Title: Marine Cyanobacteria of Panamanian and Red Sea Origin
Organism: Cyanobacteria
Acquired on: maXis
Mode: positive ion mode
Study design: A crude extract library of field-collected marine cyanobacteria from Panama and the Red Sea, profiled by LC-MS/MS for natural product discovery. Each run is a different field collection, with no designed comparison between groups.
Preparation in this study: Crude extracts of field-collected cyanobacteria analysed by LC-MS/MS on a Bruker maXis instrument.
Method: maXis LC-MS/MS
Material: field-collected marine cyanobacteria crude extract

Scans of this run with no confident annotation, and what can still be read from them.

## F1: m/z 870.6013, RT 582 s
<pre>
	148.090 | 4
	183.849 | 4
	184.074 | 100
	185.074 | 7
	311.295 | 3
	536.271 | 3
	557.252 | 3
	558.261 | 4 = C30H41NO7P+
	558.367 | 4
	628.587 | 5
	685.498 | 4
	810.598 | 4
	838.543 | 4
	870.596 | 34 = C51H85NO8P+ (precursor)
</pre>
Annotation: Best ion formula, uncertain: C51H85NO8P+. Estimated probability 0.85.

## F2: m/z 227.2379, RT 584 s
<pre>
	95.087 | 4 = C7H11+
	97.101 | 18 = C7H13+
	101.100 | 5
	111.116 | 11 = C8H15+
	125.133 | 7 = C9H17+
	139.151 | 6
	153.164 | 4 = C11H21+ (loss of C4H10O)
	171.173 | 4 = C11H23O+ (loss of C4H8)
	184.096 | 4
	209.151 | 8
	225.109 | 4
	225.213 | 5
	227.237 | 100 = C15H31O+ (precursor)
</pre>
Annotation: Best ion formula, uncertain: C15H31O+. Estimated probability 0.85.
Ranked candidates for C15H30O [M+H]+: 3-methyltetradec-2-en-7-ol, CC=C(C)CCCC(O)CCCCCCC, p=0.05 | 4-methyltetradec-3-en-2-ol, CCCCCCCCCCC(C)=CC(C)O, p=0.04 | CCC(CO)CC1CC(C)CCC1C(C)C (in silico), p=0.04 | something else, p=0.87

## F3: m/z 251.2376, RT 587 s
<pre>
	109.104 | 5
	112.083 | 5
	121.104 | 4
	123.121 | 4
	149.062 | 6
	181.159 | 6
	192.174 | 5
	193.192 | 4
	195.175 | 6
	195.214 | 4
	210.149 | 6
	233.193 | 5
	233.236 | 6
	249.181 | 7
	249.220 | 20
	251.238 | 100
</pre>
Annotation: Best ion formula, uncertain: C17H31O+. A better scan would help confirm this.

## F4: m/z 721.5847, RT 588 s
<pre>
	125.013 | 5
	161.140 | 6
	170.104 | 6
	184.073 | 100 = C5H15NO4P+
	185.073 | 8
	186.078 | 13
	333.168 | 4
	349.141 | 6
	354.161 | 6
	362.259 | 5
	417.754 | 6
	546.328 | 4
	581.489 | 8 = C32H70O6P+
	583.513 | 4 = C38H67N2O2+
	658.439 | 4
	718.456 | 16
	719.553 | 6
	721.583 | 38 = C39H82N2O7P+ (precursor)
</pre>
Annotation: Best ion formula, uncertain: C39H82N2O7P+. Estimated probability 0.74.

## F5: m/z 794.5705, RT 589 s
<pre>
	119.089 | 3
	124.999 | 5 = C2H6O4P+
	146.989 | 3
	184.073 | 100 = C5H15NO4P+
	185.079 | 10
	186.078 | 5
	404.052 | 4
	778.567 | 4
	791.514 | 6
	791.661 | 8
	792.664 | 5
	794.566 | 32 = C45H81NO8P+ (precursor)
</pre>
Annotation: C45H81NO8P+; most likely C45H80NO8P as [M+H]+. No structure assigned. Class: Glycerophospholipids. A better scan would help confirm this. Estimated probability 0.93.

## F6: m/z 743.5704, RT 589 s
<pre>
	88.099 | 4
	104.109 | 4
	124.998 | 6 = C4HN2O3+
	184.073 | 100 = C5H15NO4P+
	185.077 | 7
	204.078 | 3
	223.924 | 5
	230.187 | 5
	308.314 | 3
	312.244 | 5
	337.097 | 5
	381.299 | 4
	560.505 | 3
	607.505 | 3
	739.517 | 3
	740.568 | 5
	741.522 | 5
	743.567 | 30 = C41H80N2O7P+ (precursor)
</pre>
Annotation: Probably SM 36:3;O3, C41H79N2O7P, as [M+H]+. A better scan would help confirm this. Estimated probability 0.73.

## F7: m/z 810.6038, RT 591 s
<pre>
	126.053 | 6
	184.073 | 100 = C5H15NO4P+
	185.078 | 7
	186.087 | 5 = C5H17NO4P+
	193.160 | 5 = C13H21O+
	231.019 | 5 = C12H8O3P+
	341.322 | 6 = C25H41+
	353.323 | 5 = C26H41+
	381.296 | 5
	563.495 | 7
	790.574 | 5
	791.571 | 7
	792.586 | 24 = C46H83NO7P+ (loss of H2O)
	793.598 | 7
	807.648 | 10
	808.519 | 4
	808.585 | 15
	810.594 | 17 = C46H85NO8P+ (precursor)
</pre>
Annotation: Probably PC 38:4, C46H84NO8P, as [M+H]+. Estimated probability 0.75.

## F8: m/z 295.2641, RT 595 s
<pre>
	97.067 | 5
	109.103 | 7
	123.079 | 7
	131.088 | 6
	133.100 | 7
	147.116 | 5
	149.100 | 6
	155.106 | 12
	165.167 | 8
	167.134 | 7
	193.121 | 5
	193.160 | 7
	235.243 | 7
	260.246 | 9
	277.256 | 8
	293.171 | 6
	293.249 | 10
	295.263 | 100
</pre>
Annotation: Best ion formula, uncertain: C19H35O2+.

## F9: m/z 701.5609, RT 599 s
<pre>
	109.107 | 7
	133.103 | 7
	184.074 | 100
	186.067 | 8
	245.222 | 7 = C13H29N2O2+
	337.112 | 10
	339.198 | 8
	361.263 | 6
	363.253 | 8
	365.174 | 7
	425.316 | 7
	698.566 | 7
	698.968 | 7
	699.012 | 7
	699.543 | 10
	701.551 | 30 = C39H78N2O6P+ (precursor)
</pre>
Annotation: Probably SM 34:2;O2, C39H77N2O6P, as [M+H]+. Estimated probability 0.85.

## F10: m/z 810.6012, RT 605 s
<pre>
	104.103 | 4
	147.115 | 4
	184.073 | 100 = C5H15NO4P+
	185.078 | 8
	194.120 | 5
	196.073 | 4
	355.072 | 5
	381.298 | 5 = C23H41O4+
	571.754 | 5
	743.548 | 7
	790.552 | 9
	792.591 | 14 = C46H83NO7P+ (loss of H2O)
	806.678 | 5
	807.553 | 4
	807.661 | 14
	808.525 | 7
	808.588 | 10
	810.598 | 17 = C46H85NO8P+ (precursor)
</pre>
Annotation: C46H85NO8P+; most likely C46H84NO8P as [M+H]+. No structure assigned. Estimated probability 0.88.

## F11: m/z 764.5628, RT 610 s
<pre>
	98.982 | 8 = H4O4P+
	168.079 | 7 = C5H15NO3P+
	184.073 | 100 = C5H15NO4P+
	185.071 | 10
	196.071 | 8
	239.181 | 8 = C18H23+
	326.262 | 7
	500.390 | 8
	577.545 | 7
	590.535 | 7
	602.503 | 6
	623.506 | 8
	750.536 | 8 = C43H77NO7P+ (loss of CH2)
	760.474 | 6
	761.497 | 6
	761.635 | 6
	762.543 | 8
	764.556 | 22 = C44H79NO7P+ (precursor)
</pre>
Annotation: Probably PC O-36:6, C44H78NO7P, as [M+H]+. Estimated probability 0.75.

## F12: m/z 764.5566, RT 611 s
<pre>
	168.079 | 5 = C5H15NO3P+
	184.074 | 100
	185.076 | 16
	196.070 | 6
	385.231 | 5
	482.376 | 7 = C28H53NO3P+
	498.358 | 5
	500.396 | 5
	582.480 | 8
	602.502 | 7
	609.499 | 5 = C37H70O4P+
	623.515 | 6 = C38H72O4P+
	760.521 | 10
	760.578 | 12
	761.510 | 8
	762.540 | 12
	762.605 | 5
	764.558 | 39 = C44H79NO7P+ (precursor)
</pre>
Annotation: C44H79NO7P+; most likely C44H78NO7P as [M+H]+. No structure assigned. Class: Glycerophospholipids. Estimated probability 0.75.

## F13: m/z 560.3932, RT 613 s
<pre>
	151.075 | 23
	165.089 | 20 = C8H14NaO2+
	179.070 | 37 = C10H11O3+
	184.085 | 10
	197.082 | 33 = C10H13O4+
	203.040 | 11
	207.131 | 8
	254.077 | 11
	254.142 | 10
	279.082 | 12
	337.099 | 13
	389.663 | 11
	448.265 | 11 = C23H39NNaO6+
	504.328 | 13 = C27H47NNaO6+ (loss of C4H8)
	557.494 | 14
	558.377 | 32
	558.450 | 13
	560.391 | 100 = C31H55NNaO6+ (precursor)
</pre>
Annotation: C31H55NNaO6+; most likely C31H55NO6 as [M+Na]+. No structure assigned. A better scan would help confirm this. Estimated probability 0.72.

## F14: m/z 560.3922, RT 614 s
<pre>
	121.072 | 13
	133.063 | 17 = C7H10NaO+
	151.077 | 17 = C9H11O2+
	179.069 | 39
	181.121 | 16
	197.081 | 26
	239.095 | 18
	257.100 | 23
	276.124 | 13
	369.222 | 14 = C18H34NaO6+
	376.341 | 13 = C21H46NO4+
	390.181 | 16
	448.267 | 13 = C23H39NNaO6+
	449.275 | 13
	466.470 | 13
	503.329 | 16 = C28H48NaO6+ (loss of C3H7N)
	558.375 | 72
	560.391 | 100 = C31H55NNaO6+ (precursor)
</pre>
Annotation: C31H55NNaO6+; most likely C31H55NO6 as [M+Na]+. No structure assigned. A better scan would help confirm this. Estimated probability 0.72.

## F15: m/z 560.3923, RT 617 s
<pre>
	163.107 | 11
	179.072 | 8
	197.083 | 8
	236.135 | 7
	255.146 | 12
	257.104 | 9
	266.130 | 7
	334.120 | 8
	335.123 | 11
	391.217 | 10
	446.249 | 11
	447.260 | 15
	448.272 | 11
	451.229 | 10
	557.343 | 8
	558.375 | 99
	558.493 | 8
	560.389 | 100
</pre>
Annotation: Best ion formula, uncertain: C31H55NNaO6+. A better scan would help confirm this.

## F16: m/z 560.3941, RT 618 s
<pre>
	149.062 | 6
	169.087 | 6 = C9H13O3+
	179.072 | 16 = C10H11O3+
	190.121 | 11
	197.081 | 11 = C10H13O4+
	234.117 | 6
	236.126 | 12
	305.172 | 8
	334.127 | 6 = C15H21NNaO6+
	388.250 | 9 = C21H35NNaO4+
	389.260 | 8
	392.207 | 6 = C19H31NNaO6+
	446.253 | 12 = C23H37NNaO6+
	448.262 | 11 = C23H39NNaO6+
	449.269 | 7
	500.366 | 9 = C29H51NNaO4+ (loss of C2H4O2)
	558.375 | 63
	560.391 | 100 = C31H55NNaO6+ (precursor)
</pre>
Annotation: C31H55NNaO6+; most likely C31H55NO6 as [M+Na]+. No structure assigned. A better scan would help confirm this. Estimated probability 0.72.

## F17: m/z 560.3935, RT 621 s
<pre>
	162.127 | 4 = C11H16N+
	190.125 | 8 = C12H16NO+
	197.083 | 13 = C10H13O4+
	208.135 | 6 = C12H18NO2+
	218.118 | 5 = C13H16NO2+
	234.113 | 3
	236.127 | 8
	237.131 | 3
	254.138 | 5
	276.120 | 5
	305.170 | 4 = C16H26NaO4+
	388.247 | 13 = C21H35NNaO4+
	389.246 | 3
	448.267 | 7 = C23H39NNaO6+
	500.369 | 4 = C29H51NNaO4+ (loss of C2H4O2)
	501.380 | 5
	558.374 | 16
	560.391 | 100 = C31H55NNaO6+ (precursor)
</pre>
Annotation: C31H55NNaO6+; most likely C31H55NO6 as [M+Na]+. No structure assigned. Estimated probability 0.74.

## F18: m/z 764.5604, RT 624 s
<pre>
	104.106 | 4 = C5H14NO+
	125.000 | 4 = C2H6O4P+
	184.074 | 100
	185.077 | 16
	186.081 | 4
	474.342 | 3
	760.569 | 3
	764.559 | 48 = C44H79NO7P+ (precursor)
</pre>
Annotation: Probably PC O-36:6, C44H78NO7P, as [M+H]+. Estimated probability 0.75.

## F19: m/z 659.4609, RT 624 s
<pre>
	200.056 | 8 = C8H10NO5+
	219.185 | 8
	219.208 | 9
	227.105 | 8
	269.147 | 23
	270.154 | 15 = C10H24NO7+
	307.205 | 11
	333.141 | 13
	335.260 | 10
	353.207 | 9
	357.254 | 8
	381.260 | 12
	417.268 | 10
	465.335 | 11
	520.507 | 8
	547.330 | 11 = C28H48N2NaO7+
	599.435 | 21 = C34H60N2NaO5+ (loss of C2H4O2)
	659.457 | 100 = C36H64N2NaO7+ (precursor)
</pre>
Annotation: Best ion formula, uncertain: C36H64N2NaO7+. The call may need more than this one scan. Estimated probability 0.63.

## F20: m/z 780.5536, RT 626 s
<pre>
	125.001 | 5 = C2H6O4P+
	184.074 | 97 = C5H15NO4P+
	185.074 | 6
	299.264 | 3
	301.140 | 9 = C11H26O7P+
	339.290 | 5 = C21H39O3+
	391.280 | 12
	393.297 | 100 = C24H41O4+
	394.303 | 24
	395.298 | 5
	413.267 | 49
	414.269 | 23
	415.276 | 3
	474.351 | 3
	777.607 | 3
	778.543 | 8
	778.622 | 6
	780.551 | 31 = C44H79NO8P+ (precursor)
</pre>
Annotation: C44H79NO8P+; most likely C44H78NO8P as [M+H]+. No structure assigned. Class: Glycerophospholipids. Estimated probability 0.93.

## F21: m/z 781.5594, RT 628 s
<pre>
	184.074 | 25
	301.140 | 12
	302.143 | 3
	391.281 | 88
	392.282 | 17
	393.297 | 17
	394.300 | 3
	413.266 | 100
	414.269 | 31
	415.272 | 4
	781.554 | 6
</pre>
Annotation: Best ion formula, uncertain: C44H79NO8P+. The selected precursor is its M+1 isotope peak. Estimated probability 0.88.

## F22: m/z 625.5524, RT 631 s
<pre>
	79.986 | 3
	115.087 | 20 = C5H11N2O+
	116.071 | 11 = C5H10NO2+
	133.098 | 4 = C5H13N2O2+
	141.067 | 5 = C6H9N2O2+
	159.075 | 3 = C6H11N2O3+
	347.304 | 8
	357.307 | 4 = C20H41N2O3+
	365.316 | 7 = C22H41N2O2+
	366.299 | 10 = C22H40NO3+
	383.327 | 4 = C22H43N2O3+
	384.332 | 4
	391.281 | 7
	563.293 | 3
	607.537 | 4 = C37H71N2O4+ (loss of H2O)
	622.311 | 5
	623.314 | 5
	625.551 | 100 = C37H73N2O5+ (precursor)
</pre>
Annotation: Likely NAOrn 15:0/17:0, CCCCCCCCCCCCCCC(=O)OC(CCCCCCCC)CCCCCCCC(=O)NC(CCCN)C(=O)O or a close isomer (C37H72N2O5, [M+H]+). Class: Carboxylic acids and derivatives. Estimated probability 0.75.
Ranked candidates for C37H72N2O5 [M+H]+: Ornithine-containing lipid, CC(C)CCCCCCCCCCCC(=O)OC(CCCCCCCCCCCC(C)C)CC(=O)NC(CCCN)C(=O)O, p=0.20 | NAOrn 15:0/17:0, CCCCCCCCCCCCCCC(=O)OC(CCCCCCCC)CCCCCCCC(=O)NC(CCCN)C(=O)O, p=0.07 | 5-amino-2-(9-undecanoyloxyhenicosanoylamino)pentanoic acid, CCCCCCCCCCCCC(CCCCCCCC(=O)NC(CCCN)C(=O)O)OC(=O)CCCCCCCCCC, p=0.05 | 5-amino-2-(9-decanoyloxydocosanoylamino)pentanoic acid, CCCCCCCCCCCCCC(CCCCCCCC(=O)NC(CCCN)C(=O)O)OC(=O)CCCCCCCCC, p=0.05 | something else, p=0.63

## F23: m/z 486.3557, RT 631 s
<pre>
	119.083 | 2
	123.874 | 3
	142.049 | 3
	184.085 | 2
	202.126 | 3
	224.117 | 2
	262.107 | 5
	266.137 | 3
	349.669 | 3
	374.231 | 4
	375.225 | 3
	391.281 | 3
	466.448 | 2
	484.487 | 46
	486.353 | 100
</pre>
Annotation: Best ion formula, uncertain: C28H49NNaO4+. This ion alone may not settle the call.

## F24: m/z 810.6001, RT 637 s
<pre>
	184.074 | 100
	185.078 | 6
	203.181 | 4
	355.071 | 7
	382.878 | 5
	423.297 | 4
	485.167 | 5
	518.370 | 4
	679.401 | 5
	680.404 | 6
	792.590 | 13 = C46H83NO7P+ (loss of H2O)
	793.585 | 11
	795.584 | 6
	807.520 | 7
	808.520 | 6
	808.582 | 14
	808.654 | 6
	810.604 | 17 = C46H85NO8P+ (precursor)
</pre>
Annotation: Probably PC 38:4, C46H84NO8P, as [M+H]+. Estimated probability 0.75.

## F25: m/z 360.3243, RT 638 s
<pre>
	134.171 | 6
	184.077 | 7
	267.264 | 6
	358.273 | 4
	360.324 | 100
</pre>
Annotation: Best ion formula, uncertain: C24H42NO+. A better scan would help confirm this.
